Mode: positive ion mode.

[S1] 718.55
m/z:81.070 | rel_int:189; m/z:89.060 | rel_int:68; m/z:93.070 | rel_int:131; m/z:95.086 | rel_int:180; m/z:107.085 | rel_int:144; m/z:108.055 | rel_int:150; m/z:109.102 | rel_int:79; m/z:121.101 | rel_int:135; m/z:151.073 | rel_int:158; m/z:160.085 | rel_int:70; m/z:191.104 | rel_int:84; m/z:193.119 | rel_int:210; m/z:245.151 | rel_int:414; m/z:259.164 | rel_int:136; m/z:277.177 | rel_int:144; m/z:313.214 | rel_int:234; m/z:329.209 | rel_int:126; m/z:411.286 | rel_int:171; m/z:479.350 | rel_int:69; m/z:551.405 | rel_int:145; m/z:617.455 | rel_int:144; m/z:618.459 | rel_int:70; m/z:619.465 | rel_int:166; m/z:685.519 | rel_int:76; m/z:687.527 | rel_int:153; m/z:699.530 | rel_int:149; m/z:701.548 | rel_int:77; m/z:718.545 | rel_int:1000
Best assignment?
Low-mass fragments fit 109.102 C8H13+, 107.085 C8H11+, 95.086 C7H11+, 93.070 C7H9+, 89.060 C4H9O2+, 81.070 C6H9+. Possible markers: 89.060 (polyethylene glycol unit). No confident formula. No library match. Elutes at 8.7 min.

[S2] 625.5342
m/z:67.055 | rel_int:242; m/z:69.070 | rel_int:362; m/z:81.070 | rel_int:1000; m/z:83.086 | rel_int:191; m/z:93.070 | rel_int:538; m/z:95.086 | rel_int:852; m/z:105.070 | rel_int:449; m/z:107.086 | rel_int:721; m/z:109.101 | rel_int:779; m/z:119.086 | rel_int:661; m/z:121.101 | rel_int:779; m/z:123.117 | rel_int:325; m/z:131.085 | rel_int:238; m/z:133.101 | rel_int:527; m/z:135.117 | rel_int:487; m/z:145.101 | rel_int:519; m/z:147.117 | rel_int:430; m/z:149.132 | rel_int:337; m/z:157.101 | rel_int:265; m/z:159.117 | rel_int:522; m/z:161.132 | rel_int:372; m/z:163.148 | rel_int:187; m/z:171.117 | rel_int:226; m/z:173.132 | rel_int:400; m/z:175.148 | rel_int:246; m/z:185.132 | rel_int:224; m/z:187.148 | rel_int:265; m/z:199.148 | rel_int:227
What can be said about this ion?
Low-mass fragments fit 173.132 C13H17+, 171.117 C13H15+, 163.148 C12H19+, 159.117 C12H15+, 157.101 C12H13+, 149.132 C11H17+, 147.117 C11H15+, 145.101 C11H13+, 135.117 C10H15+, 133.101 C10H13+, 131.085 C10H11+, 123.117 C9H15+, 119.086 C9H11+, 109.101 C8H13+, 107.086 C8H11+, 105.070 C8H9+, 95.086 C7H11+, 93.070 C7H9+, 83.086 C6H11+, 81.070 C6H9+, 69.070 C5H9+, 67.055 C5H7+. No confident formula. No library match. Elutes at 8.7 min.

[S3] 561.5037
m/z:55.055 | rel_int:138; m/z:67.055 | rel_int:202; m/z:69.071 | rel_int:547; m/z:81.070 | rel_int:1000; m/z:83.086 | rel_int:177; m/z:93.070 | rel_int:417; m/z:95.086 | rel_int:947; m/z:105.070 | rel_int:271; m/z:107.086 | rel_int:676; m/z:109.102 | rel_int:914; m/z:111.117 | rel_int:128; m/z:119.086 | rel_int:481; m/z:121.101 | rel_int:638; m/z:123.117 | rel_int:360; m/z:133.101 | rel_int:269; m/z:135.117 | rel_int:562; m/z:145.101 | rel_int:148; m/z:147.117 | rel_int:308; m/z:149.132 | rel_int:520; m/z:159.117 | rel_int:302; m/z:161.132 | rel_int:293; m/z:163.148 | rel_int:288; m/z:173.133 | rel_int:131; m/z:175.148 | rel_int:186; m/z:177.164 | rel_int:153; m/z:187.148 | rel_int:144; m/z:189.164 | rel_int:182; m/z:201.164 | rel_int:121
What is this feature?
Low-mass fragments fit 173.133 C13H17+, 163.148 C12H19+, 161.132 C12H17+, 159.117 C12H15+, 149.132 C11H17+, 147.117 C11H15+, 145.101 C11H13+, 135.117 C10H15+, 133.101 C10H13+, 123.117 C9H15+, 119.086 C9H11+, 111.117 C8H15+, 109.102 C8H13+, 107.086 C8H11+, 105.070 C8H9+, 95.086 C7H11+, 93.070 C7H9+, 83.086 C6H11+, 81.070 C6H9+. No confident formula. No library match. Elutes at 8.7 min.

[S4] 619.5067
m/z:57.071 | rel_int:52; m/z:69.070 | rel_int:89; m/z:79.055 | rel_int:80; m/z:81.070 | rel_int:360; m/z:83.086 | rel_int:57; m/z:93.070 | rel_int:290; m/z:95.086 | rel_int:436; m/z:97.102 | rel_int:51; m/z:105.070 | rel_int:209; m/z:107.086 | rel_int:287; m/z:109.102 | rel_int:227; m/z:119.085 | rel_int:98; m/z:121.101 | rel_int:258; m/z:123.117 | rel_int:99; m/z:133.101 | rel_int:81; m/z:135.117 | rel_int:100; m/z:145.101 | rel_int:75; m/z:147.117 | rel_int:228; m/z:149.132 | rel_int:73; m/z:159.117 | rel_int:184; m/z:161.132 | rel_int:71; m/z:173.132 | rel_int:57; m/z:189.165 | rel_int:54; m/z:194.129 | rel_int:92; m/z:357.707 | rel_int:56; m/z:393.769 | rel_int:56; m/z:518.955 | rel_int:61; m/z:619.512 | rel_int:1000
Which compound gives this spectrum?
Low-mass fragments fit 173.132 C13H17+, 161.132 C12H17+, 159.117 C12H15+, 147.117 C11H15+, 145.101 C11H13+, 135.117 C10H15+, 133.101 C10H13+, 123.117 C9H15+, 119.085 C9H11+, 109.102 C8H13+, 107.086 C8H11+, 105.070 C8H9+, 97.102 C7H13+, 95.086 C7H11+, 93.070 C7H9+, 83.086 C6H11+, 81.070 C6H9+, 79.055 C6H7+, 69.070 C5H9+. No confident formula. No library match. Elutes at 8.7 min.

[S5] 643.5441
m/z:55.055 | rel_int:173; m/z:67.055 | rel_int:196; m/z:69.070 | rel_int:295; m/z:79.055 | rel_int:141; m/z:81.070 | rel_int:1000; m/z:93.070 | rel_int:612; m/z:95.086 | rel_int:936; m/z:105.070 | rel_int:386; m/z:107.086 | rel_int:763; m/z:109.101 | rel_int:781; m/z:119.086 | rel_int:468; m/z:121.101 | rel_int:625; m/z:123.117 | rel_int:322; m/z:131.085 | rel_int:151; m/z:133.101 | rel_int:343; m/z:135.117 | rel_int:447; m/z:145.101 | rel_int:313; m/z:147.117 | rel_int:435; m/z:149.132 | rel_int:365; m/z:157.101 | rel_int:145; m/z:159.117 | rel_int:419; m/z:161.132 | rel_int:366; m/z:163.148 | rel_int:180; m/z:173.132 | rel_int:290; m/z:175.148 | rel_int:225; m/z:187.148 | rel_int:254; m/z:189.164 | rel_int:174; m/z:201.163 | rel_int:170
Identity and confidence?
Low-mass fragments fit 173.132 C13H17+, 163.148 C12H19+, 161.132 C12H17+, 159.117 C12H15+, 157.101 C12H13+, 149.132 C11H17+, 147.117 C11H15+, 145.101 C11H13+, 135.117 C10H15+, 133.101 C10H13+, 131.085 C10H11+, 123.117 C9H15+, 119.086 C9H11+, 109.101 C8H13+, 107.086 C8H11+, 105.070 C8H9+, 95.086 C7H11+, 93.070 C7H9+, 81.070 C6H9+, 79.055 C6H7+, 69.070 C5H9+. No confident formula. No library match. Elutes at 8.7 min.

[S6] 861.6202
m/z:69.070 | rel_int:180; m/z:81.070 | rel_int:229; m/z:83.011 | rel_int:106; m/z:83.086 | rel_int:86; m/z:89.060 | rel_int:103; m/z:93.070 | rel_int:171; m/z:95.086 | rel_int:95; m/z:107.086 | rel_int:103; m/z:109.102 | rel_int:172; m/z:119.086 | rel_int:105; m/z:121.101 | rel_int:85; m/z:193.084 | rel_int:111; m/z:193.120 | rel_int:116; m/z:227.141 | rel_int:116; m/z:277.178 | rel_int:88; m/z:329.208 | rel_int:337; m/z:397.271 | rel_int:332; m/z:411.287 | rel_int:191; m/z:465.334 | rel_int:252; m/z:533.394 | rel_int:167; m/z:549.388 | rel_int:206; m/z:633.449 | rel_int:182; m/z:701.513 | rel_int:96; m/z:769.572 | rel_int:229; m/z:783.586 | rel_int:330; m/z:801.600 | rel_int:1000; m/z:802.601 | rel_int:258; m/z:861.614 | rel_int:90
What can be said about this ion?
Low-mass fragments fit 119.086 C9H11+, 109.102 C8H13+, 107.086 C8H11+, 95.086 C7H11+, 93.070 C7H9+, 89.060 C4H9O2+, 83.086 C6H11+, 81.070 C6H9+. No confident formula. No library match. Elutes at 8.7 min.

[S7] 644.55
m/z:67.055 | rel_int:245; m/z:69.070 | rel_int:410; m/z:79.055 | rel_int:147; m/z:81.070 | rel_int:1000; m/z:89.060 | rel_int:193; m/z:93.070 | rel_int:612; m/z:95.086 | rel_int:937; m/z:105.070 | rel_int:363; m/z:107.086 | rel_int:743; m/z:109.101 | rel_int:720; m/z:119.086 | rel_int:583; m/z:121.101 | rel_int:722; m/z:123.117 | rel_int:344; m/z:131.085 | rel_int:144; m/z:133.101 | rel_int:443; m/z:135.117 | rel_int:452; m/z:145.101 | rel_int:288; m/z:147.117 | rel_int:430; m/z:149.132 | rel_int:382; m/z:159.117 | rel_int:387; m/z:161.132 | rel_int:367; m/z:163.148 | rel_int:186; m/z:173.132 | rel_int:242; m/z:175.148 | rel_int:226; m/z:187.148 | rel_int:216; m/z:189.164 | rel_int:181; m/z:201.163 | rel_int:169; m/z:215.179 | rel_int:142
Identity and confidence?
Low-mass fragments fit 173.132 C13H17+, 163.148 C12H19+, 161.132 C12H17+, 159.117 C12H15+, 149.132 C11H17+, 147.117 C11H15+, 145.101 C11H13+, 135.117 C10H15+, 133.101 C10H13+, 131.085 C10H11+, 123.117 C9H15+, 119.086 C9H11+, 109.101 C8H13+, 107.086 C8H11+, 105.070 C8H9+, 95.086 C7H11+, 93.070 C7H9+, 89.060 C4H9O2+, 81.070 C6H9+, 79.055 C6H7+, 69.070 C5H9+. Possible markers: 89.060 (polyethylene glycol unit). No confident formula. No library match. Elutes at 8.7 min.

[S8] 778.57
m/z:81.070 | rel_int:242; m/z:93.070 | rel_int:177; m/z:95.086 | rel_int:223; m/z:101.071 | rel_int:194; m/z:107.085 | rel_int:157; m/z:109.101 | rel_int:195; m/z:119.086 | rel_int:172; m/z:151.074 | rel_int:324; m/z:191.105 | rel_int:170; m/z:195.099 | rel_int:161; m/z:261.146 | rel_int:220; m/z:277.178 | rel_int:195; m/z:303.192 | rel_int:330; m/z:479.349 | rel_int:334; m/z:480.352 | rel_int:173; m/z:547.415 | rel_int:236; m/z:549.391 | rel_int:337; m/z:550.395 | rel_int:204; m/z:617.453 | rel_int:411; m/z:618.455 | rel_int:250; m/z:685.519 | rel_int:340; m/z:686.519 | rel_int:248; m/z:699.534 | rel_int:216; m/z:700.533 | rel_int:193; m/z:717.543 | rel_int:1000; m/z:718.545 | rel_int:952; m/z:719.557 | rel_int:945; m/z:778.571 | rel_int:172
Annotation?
Low-mass fragments fit 119.086 C9H11+, 109.101 C8H13+, 107.085 C8H11+, 101.071 C4H9N2O+, 95.086 C7H11+, 93.070 C7H9+, 81.070 C6H9+. No confident formula. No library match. Elutes at 8.7 min.

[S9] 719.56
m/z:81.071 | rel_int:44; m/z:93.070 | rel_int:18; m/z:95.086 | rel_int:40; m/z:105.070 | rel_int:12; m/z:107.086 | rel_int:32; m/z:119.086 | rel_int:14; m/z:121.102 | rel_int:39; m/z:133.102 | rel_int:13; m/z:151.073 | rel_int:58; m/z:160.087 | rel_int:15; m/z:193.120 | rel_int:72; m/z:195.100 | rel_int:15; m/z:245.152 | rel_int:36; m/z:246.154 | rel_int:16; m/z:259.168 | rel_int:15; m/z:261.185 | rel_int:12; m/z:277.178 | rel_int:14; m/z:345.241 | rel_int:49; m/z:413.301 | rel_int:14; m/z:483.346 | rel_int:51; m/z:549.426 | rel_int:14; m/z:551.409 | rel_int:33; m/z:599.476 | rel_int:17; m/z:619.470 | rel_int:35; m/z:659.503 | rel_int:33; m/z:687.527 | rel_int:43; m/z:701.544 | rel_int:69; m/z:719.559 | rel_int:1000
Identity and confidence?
Low-mass fragments fit 160.087 C9H10N3+, 133.102 C10H13+, 107.086 C8H11+, 105.070 C8H9+, 95.086 C7H11+, 93.070 C7H9+. No confident formula. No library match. Elutes at 8.7 min.

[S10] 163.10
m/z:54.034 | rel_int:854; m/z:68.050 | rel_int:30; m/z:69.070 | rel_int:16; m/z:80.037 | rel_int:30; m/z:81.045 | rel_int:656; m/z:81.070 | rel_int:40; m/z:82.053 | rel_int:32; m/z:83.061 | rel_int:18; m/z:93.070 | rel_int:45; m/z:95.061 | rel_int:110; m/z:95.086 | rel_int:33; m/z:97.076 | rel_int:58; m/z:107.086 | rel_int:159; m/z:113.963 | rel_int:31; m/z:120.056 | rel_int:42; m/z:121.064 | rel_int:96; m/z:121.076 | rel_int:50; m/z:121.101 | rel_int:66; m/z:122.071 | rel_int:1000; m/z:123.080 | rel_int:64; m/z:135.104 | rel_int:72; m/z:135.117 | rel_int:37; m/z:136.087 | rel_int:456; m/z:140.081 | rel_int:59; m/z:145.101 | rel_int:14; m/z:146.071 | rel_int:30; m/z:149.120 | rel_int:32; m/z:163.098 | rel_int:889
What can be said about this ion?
Low-mass fragments fit 123.080 C8H11O+, 107.086 C8H11+, 81.045 C4H5N2+. No confident formula. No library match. Elutes at 8.7 min.

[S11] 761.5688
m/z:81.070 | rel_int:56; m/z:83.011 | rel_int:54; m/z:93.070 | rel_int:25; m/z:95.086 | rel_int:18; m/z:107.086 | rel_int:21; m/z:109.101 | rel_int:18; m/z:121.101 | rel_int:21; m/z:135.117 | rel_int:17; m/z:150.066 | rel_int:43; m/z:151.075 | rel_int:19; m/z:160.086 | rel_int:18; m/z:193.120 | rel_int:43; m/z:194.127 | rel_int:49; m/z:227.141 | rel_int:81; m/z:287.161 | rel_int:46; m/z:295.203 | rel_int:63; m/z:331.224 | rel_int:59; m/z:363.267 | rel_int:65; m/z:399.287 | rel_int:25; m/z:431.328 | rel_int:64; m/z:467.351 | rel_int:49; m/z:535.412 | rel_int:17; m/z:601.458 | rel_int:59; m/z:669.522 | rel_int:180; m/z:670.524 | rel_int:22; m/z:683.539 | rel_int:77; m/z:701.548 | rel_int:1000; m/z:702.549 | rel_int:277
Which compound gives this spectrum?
Low-mass fragments fit 81.070 C6H9+. No confident formula. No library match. Elutes at 8.7 min.

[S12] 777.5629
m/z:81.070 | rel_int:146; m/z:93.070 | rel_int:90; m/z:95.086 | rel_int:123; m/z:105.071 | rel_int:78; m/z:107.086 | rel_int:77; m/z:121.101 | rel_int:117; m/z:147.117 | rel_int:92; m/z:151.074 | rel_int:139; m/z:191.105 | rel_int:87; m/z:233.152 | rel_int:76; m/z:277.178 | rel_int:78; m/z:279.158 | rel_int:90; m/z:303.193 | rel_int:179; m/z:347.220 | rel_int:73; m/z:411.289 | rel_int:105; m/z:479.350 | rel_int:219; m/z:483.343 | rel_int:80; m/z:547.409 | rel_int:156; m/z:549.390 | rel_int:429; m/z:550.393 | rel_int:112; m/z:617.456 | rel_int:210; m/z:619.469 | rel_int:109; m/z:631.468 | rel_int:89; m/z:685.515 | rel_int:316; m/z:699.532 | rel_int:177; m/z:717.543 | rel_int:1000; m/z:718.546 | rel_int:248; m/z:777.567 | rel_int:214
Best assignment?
Low-mass fragments fit 147.117 C11H15+, 107.086 C8H11+, 95.086 C7H11+, 93.070 C7H9+, 81.070 C6H9+. No confident formula. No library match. Elutes at 8.7 min.

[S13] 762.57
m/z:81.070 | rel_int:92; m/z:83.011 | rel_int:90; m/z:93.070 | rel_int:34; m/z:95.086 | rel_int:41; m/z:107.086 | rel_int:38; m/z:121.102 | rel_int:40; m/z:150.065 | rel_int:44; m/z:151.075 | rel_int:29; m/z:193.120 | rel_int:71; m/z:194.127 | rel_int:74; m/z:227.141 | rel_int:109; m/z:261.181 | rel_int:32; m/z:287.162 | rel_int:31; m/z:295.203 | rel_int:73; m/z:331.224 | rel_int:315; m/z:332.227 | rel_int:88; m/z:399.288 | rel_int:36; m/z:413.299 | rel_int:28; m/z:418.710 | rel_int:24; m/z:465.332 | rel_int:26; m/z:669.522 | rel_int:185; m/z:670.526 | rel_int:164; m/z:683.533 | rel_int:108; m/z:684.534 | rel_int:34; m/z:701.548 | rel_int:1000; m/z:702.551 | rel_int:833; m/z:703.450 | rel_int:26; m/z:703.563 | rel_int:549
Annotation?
Low-mass fragments fit 81.070 C6H9+. No confident formula. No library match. Elutes at 8.7 min.

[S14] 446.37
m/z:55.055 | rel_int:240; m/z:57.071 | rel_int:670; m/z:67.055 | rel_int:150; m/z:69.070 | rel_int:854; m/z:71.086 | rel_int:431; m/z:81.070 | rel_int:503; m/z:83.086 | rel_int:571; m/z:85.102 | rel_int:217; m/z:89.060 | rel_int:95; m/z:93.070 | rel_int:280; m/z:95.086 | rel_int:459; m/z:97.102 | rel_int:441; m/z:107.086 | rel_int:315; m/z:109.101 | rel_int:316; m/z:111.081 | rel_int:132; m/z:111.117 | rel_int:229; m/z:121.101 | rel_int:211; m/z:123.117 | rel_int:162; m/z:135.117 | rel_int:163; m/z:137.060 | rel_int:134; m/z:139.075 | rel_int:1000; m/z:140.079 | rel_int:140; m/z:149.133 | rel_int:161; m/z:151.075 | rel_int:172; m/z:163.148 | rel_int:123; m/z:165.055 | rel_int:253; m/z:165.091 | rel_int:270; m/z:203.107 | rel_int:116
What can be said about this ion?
Best ion formula, uncertain: C29H49O3+. The selected precursor is its M+1 isotope peak. (p = 0.63). Elutes at 8.7 min.

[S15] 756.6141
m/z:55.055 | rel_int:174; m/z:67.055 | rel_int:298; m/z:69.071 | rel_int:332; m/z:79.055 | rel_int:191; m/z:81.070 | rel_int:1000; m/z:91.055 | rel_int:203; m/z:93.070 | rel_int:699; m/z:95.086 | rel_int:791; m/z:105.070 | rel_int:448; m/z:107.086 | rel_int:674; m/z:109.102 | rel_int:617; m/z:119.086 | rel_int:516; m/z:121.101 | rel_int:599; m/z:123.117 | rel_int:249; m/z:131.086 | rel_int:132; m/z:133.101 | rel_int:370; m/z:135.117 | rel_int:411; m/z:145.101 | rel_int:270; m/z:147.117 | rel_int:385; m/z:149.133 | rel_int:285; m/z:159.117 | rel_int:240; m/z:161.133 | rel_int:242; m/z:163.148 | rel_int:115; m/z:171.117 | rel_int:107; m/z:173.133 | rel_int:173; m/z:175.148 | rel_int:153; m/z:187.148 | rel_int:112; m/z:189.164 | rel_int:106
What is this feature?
Low-mass fragments fit 171.117 C13H15+, 163.148 C12H19+, 161.133 C12H17+, 159.117 C12H15+, 149.133 C11H17+, 147.117 C11H15+, 145.101 C11H13+, 135.117 C10H15+, 133.101 C10H13+, 131.086 C10H11+, 123.117 C9H15+, 119.086 C9H11+, 109.102 C8H13+, 107.086 C8H11+, 105.070 C8H9+, 95.086 C7H11+, 93.070 C7H9+, 81.070 C6H9+. No confident formula. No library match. Elutes at 8.7 min.

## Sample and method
Sample origin: Euphorbiaceae
Instrument: Q-Exactive Plus
Preparation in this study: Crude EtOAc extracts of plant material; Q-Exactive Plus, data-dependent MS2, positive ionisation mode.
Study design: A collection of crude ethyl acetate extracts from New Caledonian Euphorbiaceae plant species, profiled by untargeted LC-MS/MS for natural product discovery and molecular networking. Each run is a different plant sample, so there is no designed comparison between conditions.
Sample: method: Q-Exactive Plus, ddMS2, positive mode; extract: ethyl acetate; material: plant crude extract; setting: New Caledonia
Study: New Caledonian Euphorbiaceae part1
Repository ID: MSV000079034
